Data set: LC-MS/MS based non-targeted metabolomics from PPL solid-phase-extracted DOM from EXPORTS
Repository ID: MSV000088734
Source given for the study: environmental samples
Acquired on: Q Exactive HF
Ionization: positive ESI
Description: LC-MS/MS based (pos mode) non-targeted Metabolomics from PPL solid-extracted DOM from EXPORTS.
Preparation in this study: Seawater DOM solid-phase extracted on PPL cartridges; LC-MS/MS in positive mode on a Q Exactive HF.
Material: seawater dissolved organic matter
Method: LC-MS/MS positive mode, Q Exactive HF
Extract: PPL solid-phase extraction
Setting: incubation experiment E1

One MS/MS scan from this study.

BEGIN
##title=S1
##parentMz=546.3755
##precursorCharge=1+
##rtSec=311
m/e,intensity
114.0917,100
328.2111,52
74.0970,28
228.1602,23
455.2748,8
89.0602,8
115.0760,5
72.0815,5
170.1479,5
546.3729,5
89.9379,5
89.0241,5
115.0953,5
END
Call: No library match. No formula scored well. By mass alone: 115.0760 C6H11O2+, 114.0917 C6H12NO+, 89.0602 C4H9O2+, 74.0970 C4H12N+.
